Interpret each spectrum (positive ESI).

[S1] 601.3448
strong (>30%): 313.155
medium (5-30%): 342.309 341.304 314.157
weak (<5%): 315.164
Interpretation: Likely the lipid LPI 18:0 (C27H53O12P, [M+H]+). Elutes at 7.0 min.
Assigned peaks: 315.164 = C12H27O9+; 341.304 = C21H41O3+

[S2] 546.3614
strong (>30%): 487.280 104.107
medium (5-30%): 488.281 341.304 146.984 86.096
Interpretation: Likely the lipid LPC 18:0 (C26H54NO7P, [M+Na]+). Another ion of the same compound would help confirm this. Elutes at 7.1 min.
Assigned peaks: 86.096 = C5H12N+; 104.107 = C5H14NO+; 146.984 = C4H4O4P+; 341.304 = C21H41O3+; 487.280 = C23H45NaO7P+

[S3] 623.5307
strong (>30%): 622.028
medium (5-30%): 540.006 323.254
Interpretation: Ion formula C36H72NaO6+; adduct and structure open. This scan alone may not settle the call. Much of the strong signal is not assigned to this ion. Elutes at 7.2 min.

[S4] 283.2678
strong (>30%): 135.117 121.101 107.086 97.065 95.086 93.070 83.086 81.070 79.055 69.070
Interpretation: Likely the lipid FA 18:1 (C18H34O2, [M+H]+). This scan alone may not settle the call. Elutes at 7.2 min.
Assigned peaks: 69.070 = C5H9+; 79.055 = C6H7+; 81.070 = C6H9+; 83.086 = C6H11+; 93.070 = C7H9+; 95.086 = C7H11+; 97.065 = C6H9O+; 107.086 = C8H11+; 121.101 = C9H13+; 135.117 = C10H15+

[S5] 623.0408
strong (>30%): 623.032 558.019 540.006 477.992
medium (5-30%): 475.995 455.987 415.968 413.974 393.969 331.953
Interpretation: Reads as inorganic or metal-containing ion. This scan alone may not settle the call. Elutes at 7.1 min.

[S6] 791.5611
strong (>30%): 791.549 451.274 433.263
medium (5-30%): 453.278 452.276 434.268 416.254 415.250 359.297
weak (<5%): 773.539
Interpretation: Ion formula C48H80KO6+; adduct and structure open. Another ion of the same compound would help confirm this. Elutes at 6.9 min.

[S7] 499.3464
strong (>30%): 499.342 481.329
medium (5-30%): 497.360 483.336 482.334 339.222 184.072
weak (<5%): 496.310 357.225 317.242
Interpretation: Ion formula probably C29H48NaO5+. This scan alone may not settle the call. Elutes at 7.1 min.

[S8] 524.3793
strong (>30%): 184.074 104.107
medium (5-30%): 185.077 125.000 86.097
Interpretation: Ion formula C26H55NO7P+; adduct and structure open. This scan alone may not settle the call. Elutes at 7.1 min.
Assigned peaks: 86.097 = C5H12N+; 104.107 = C5H14NO+; 125.000 = C2H6O4P+

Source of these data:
Organism or sample type: Homo sapiens
Mass spectrometer: maXis
Preparation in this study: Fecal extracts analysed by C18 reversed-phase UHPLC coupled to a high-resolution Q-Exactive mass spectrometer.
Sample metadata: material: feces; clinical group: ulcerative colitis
Title: IBD Severity Part 2 Human Samples
Repository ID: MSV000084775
